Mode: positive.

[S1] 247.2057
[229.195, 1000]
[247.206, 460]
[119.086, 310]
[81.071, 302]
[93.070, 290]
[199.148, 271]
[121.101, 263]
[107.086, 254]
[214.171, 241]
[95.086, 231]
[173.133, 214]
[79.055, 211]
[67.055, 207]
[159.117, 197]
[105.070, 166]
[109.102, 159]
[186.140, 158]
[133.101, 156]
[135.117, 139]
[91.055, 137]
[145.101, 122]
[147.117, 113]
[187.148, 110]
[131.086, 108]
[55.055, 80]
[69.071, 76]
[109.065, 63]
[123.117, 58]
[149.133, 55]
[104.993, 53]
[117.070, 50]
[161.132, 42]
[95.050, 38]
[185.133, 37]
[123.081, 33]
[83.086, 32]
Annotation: A weak lead: FA 17:3, C17H28O2, [M+H-H2O]+. Energy setting: 27.5.
Annotated peaks: 55.055 C4H7+ | 67.055 C5H7+ | 69.071 C5H9+ | 79.055 C6H7+ | 81.071 C6H9+ | 91.055 C7H7+ | 93.070 C7H9+ | 95.086 C7H11+ | 105.070 C8H9+ | 107.086 C8H11+ | 109.065 C7H9O+ | 109.102 C8H13+ | 117.070 C9H9+ | 119.086 C9H11+ | 121.101 C9H13+ | 123.117 C9H15+ | 131.086 C10H11+ | 133.101 C10H13+ | 135.117 C10H15+ | 145.101 C11H13+ | 147.117 C11H15+ | 149.133 C11H17+ | 159.117 C12H15+ | 161.132 C12H17+ | 173.133 C13H17+ | 186.140 C14H18+• | 187.148 C14H19+ | 199.148 C15H19+ | 214.171 C16H22+• | 229.195 C17H25+ | 247.206 C17H27O+ precursor

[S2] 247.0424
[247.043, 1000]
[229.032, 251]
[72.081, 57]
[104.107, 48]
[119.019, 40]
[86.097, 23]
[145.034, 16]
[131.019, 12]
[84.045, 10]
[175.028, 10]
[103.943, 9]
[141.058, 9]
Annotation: Losses from the precursor: H2O to 229.032. Energy setting: 27.5.

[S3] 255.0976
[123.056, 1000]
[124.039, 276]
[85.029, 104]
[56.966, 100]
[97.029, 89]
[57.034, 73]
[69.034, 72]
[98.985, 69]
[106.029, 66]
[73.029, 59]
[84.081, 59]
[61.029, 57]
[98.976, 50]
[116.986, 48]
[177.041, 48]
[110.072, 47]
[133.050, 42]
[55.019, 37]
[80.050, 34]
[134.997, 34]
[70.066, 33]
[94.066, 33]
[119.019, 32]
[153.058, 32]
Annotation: Likely Nicotinamide riboside, NC(=O)c1ccc[n+](C2OC(CO)C(O)C2O)c1 (C11H15N2O5, [M]+). Likely class: Organooxygen compounds. Energy setting: 27.5.
Chance of each structure for C11H15N2O5 [M]+: Nicotinamide riboside, NC(=O)c1ccc[n+](C2OC(CO)C(O)C2O)c1: 0.83 | not listed: 0.17
Annotated peaks: 57.034 C3H5O+ | 61.029 C2H5O2+ | 69.034 C4H5O+ | 73.029 C3H5O2+ | 84.081 C5H10N+ | 85.029 C4H5O2+ | 97.029 C5H5O2+ | 106.029 C6H4NO+ | 123.056 C6H7N2O+ | 124.039 C6H6NO2+ | 133.050 C5H9O4+

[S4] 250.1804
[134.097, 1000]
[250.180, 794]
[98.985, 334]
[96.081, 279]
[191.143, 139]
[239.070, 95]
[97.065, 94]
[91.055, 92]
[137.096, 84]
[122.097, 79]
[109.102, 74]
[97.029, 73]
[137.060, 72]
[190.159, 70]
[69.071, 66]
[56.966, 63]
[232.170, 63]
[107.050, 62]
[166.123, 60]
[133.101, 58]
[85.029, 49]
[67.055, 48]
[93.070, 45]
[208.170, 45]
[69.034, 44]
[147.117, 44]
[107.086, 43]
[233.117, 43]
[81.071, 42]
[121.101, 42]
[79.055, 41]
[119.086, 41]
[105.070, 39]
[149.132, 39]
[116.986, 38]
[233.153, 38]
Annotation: C15H24NO2+; most likely C15H23NO2 as [M+H]+. No structure assigned. Energy setting: 27.5.
Annotated peaks: 67.055 C5H7+ | 69.034 C4H5O+ | 69.071 C5H9+ | 79.055 C6H7+ | 81.071 C6H9+ | 85.029 C4H5O2+ | 91.055 C7H7+ | 93.070 C7H9+ | 96.081 C6H10N+ | 97.029 C5H5O2+ | 97.065 C6H9O+ | 107.050 C7H7O+ | 107.086 C8H11+ | 109.102 C8H13+ | 119.086 C9H11+ | 121.101 C9H13+ | 122.097 C8H12N+ | 133.101 C10H13+ | 134.097 C9H12N+ | 137.060 C8H9O2+ | 137.096 C9H13O+ | 147.117 C11H15+ | 166.123 C10H16NO+ | 190.159 C13H20N+ | 191.143 C13H19O+ | 208.170 C13H22NO+ | 232.170 C15H22NO+ | 250.180 C15H24NO2+ precursor

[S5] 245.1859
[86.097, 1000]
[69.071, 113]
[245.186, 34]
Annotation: [M+H]+ of C12H24N2O3; a weak lead is H-Leu-Ile-OH, CCC(C)C(NC(=O)C(N)CC(C)C)C(=O)O or something close to it. Likely class: Carboxylic acids and derivatives. Energy setting: 27.5.
Chance of each structure for C12H24N2O3 [M+H]+: Isoleucylisoleucine, CCC(C)C(N)C(=O)NC(C(=O)O)C(C)CC: 0.06 | Leucylleucine, CC(C)CC(N)C(=O)NC(CC(C)C)C(=O)O: 0.05 | H-Leu-Ile-OH, CCC(C)C(NC(=O)C(N)CC(C)C)C(=O)O: 0.05 | H-Ile-Leu-OH, CCC(C)C(N)C(=O)NC(CC(C)C)C(=O)O: 0.04 | not listed: 0.80
Annotated peaks: 69.071 C5H9+ | 86.097 C5H12N+ | 245.186 C12H25N2O3+ precursor

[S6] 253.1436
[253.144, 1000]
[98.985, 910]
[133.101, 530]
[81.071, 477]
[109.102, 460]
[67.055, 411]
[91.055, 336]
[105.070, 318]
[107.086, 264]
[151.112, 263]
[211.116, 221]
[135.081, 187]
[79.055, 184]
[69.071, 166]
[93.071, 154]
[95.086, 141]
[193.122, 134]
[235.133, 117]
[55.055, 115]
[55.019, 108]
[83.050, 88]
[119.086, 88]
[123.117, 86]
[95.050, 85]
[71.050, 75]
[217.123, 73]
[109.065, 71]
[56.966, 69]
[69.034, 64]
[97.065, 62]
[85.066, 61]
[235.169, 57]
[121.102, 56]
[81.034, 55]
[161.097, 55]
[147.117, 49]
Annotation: Ion formula C14H21O4+; adduct and structure open. Energy setting: 27.5.
Annotated peaks: 55.019 C3H3O+ | 55.055 C4H7+ | 67.055 C5H7+ | 69.034 C4H5O+ | 69.071 C5H9+ | 71.050 C4H7O+ | 79.055 C6H7+ | 81.034 C5H5O+ | 81.071 C6H9+ | 83.050 C5H7O+ | 85.066 C5H9O+ | 91.055 C7H7+ | 93.071 C7H9+ | 95.050 C6H7O+ | 95.086 C7H11+ | 97.065 C6H9O+ | 105.070 C8H9+ | 107.086 C8H11+ | 109.065 C7H9O+ | 109.102 C8H13+ | 119.086 C9H11+ | 121.102 C9H13+ | 123.117 C9H15+ | 133.101 C10H13+ | 135.081 C9H11O+ | 147.117 C11H15+ | 151.112 C10H15O+ | 161.097 C11H13O+ | 193.122 C12H17O2+ | 217.123 C14H17O2+ | 235.133 C14H19O3+ | 253.144 C14H21O4+ precursor

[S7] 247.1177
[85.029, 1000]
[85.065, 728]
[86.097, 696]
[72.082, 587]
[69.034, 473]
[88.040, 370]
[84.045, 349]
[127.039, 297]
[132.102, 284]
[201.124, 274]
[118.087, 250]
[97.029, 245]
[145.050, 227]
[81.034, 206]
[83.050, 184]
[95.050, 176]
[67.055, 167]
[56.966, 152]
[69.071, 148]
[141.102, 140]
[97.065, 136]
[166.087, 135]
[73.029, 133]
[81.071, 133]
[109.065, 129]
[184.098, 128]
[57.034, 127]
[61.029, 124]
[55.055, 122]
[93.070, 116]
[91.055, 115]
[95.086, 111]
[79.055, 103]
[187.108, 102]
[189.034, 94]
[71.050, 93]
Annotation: Losses from the precursor: C6H10O5 to 85.065, C6H12O6 to 67.055. Low-mass fragments fit 145.050 C6H9O4+, 127.039 C6H7O3+, 118.087 C5H12NO2+, 109.065 C7H9O+, 97.065 C6H9O+, 97.029 C5H5O2+, 95.086 C7H11+, 95.050 C6H7O+, 93.070 C7H9+, 91.055 C7H7+, 88.040 C3H6NO2+, 86.097 C5H12N+, 85.065 C5H9O+, 85.029 C4H5O2+, 83.050 C5H7O+, 81.071 C6H9+, 79.055 C6H7+. Energy setting: 27.5.

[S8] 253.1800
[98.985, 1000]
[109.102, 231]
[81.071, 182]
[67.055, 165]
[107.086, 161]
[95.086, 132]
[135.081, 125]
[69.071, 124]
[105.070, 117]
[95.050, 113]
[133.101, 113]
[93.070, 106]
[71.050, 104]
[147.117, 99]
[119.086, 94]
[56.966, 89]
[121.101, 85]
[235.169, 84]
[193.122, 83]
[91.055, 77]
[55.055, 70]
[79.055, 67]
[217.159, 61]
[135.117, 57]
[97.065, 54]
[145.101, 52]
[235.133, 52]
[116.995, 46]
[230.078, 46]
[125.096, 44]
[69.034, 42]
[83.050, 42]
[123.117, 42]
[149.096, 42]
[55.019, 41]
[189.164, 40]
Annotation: Ion formula C15H25O3+; adduct and structure open. Energy setting: 27.5.
Annotated peaks: 55.019 C3H3O+ | 55.055 C4H7+ | 67.055 C5H7+ | 69.034 C4H5O+ | 69.071 C5H9+ | 71.050 C4H7O+ | 79.055 C6H7+ | 81.071 C6H9+ | 83.050 C5H7O+ | 91.055 C7H7+ | 93.070 C7H9+ | 95.050 C6H7O+ | 95.086 C7H11+ | 97.065 C6H9O+ | 105.070 C8H9+ | 107.086 C8H11+ | 109.102 C8H13+ | 119.086 C9H11+ | 121.101 C9H13+ | 123.117 C9H15+ | 125.096 C8H13O+ | 133.101 C10H13+ | 135.081 C9H11O+ | 135.117 C10H15+ | 147.117 C11H15+ | 149.096 C10H13O+ | 189.164 C14H21+ | 193.122 C12H17O2+ | 217.159 C15H21O+ | 235.169 C15H23O2+

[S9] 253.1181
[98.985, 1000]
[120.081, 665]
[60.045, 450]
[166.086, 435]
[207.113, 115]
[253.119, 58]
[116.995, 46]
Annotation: Ion formula C12H17N2O4+; adduct and structure open. Likely class: Carboxylic acids and derivatives. Energy setting: 27.5.
Annotated peaks: 60.045 C2H6NO+ | 120.081 C8H10N+ | 166.086 C9H12NO2+ | 207.113 C11H15N2O2+ | 253.119 C12H17N2O4+ precursor

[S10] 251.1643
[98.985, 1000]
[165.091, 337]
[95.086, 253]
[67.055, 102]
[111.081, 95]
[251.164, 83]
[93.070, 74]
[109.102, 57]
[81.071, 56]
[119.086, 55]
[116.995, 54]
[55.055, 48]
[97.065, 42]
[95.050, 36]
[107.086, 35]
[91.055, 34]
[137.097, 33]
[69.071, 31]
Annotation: Ion formula C15H23O3+; adduct and structure open. Much of the strong signal is not assigned to this ion. Energy setting: 27.5.

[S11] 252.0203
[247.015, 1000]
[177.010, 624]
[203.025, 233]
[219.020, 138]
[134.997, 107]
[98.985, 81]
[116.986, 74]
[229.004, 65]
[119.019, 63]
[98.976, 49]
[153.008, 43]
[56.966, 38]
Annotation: Reads as metal adduct ion. Energy setting: 27.5.

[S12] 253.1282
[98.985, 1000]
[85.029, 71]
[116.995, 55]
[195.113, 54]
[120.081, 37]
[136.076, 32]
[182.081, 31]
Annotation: Tentative composition C10H21O7+. This spectrum alone may not be enough to confirm it. Much of the strong signal is not assigned to this ion. Energy setting: 27.5.

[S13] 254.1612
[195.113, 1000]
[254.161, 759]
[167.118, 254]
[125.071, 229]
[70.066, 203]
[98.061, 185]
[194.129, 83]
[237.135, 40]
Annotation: [M+H]+ of C11H19N5O2; a weak lead is Verpacamide A, NC(N)=NCCCC1NC(=O)C2CCCN2C1=O or something close to it. Energy setting: 27.5.
Chance of each structure for C11H19N5O2 [M+H]+: Verpacamide A, NC(N)=NCCCC1NC(=O)C2CCCN2C1=O: 0.59 | not listed: 0.41
Annotated peaks: 70.066 C4H8N+ | 98.061 C5H8NO+ | 125.071 C6H9N2O+ | 167.118 C9H15N2O+ | 194.129 C10H16N3O+ | 195.113 C10H15N2O2+ | 237.135 C11H17N4O2+ | 254.161 C11H20N5O2+ precursor

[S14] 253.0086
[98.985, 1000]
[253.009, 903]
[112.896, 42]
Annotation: Reads as inorganic or metal-containing ion. Energy setting: 27.5.

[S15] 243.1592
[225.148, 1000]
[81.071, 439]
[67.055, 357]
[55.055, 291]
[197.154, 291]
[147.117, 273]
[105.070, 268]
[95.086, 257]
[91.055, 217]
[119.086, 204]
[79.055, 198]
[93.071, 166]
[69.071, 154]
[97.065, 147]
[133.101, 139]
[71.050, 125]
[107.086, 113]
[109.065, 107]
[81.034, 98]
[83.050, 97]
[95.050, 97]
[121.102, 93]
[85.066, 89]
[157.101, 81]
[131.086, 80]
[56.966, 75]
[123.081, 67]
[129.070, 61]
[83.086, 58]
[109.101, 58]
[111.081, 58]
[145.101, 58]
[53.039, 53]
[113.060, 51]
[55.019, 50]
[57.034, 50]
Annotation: C13H23O4+; most likely C13H22O4 as [M+H]+. No structure assigned. Energy setting: 27.5.
Annotated peaks: 53.039 C4H5+ | 55.019 C3H3O+ | 55.055 C4H7+ | 57.034 C3H5O+ | 67.055 C5H7+ | 69.071 C5H9+ | 71.050 C4H7O+ | 79.055 C6H7+ | 81.034 C5H5O+ | 81.071 C6H9+ | 83.050 C5H7O+ | 83.086 C6H11+ | 85.066 C5H9O+ | 91.055 C7H7+ | 93.071 C7H9+ | 95.050 C6H7O+ | 95.086 C7H11+ | 97.065 C6H9O+ | 105.070 C8H9+ | 107.086 C8H11+ | 109.065 C7H9O+ | 109.101 C8H13+ | 111.081 C7H11O+ | 113.060 C6H9O2+ | 119.086 C9H11+ | 121.102 C9H13+ | 123.081 C8H11O+ | 129.070 C10H9+ | 131.086 C10H11+ | 133.101 C10H13+ | 145.101 C11H13+ | 147.117 C11H15+ | 157.101 C12H13+ | 197.154 C12H21O2+ | 225.148 C13H21O3+

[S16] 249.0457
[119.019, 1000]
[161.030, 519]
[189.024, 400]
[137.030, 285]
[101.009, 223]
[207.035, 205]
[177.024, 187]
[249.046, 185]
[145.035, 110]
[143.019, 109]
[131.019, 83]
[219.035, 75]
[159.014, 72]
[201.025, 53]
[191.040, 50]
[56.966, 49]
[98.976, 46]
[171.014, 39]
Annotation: Losses from the precursor: C2H2O to 207.035, C2H4O2 to 189.024. Energy setting: 27.5.

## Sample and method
Species named by the depositors: Hydrangea macrophylla
Mass spectrometer: Q Exactive
Title: Reference metabolome of Hydrangea macrophylla, several tissues, redundant spectra removed
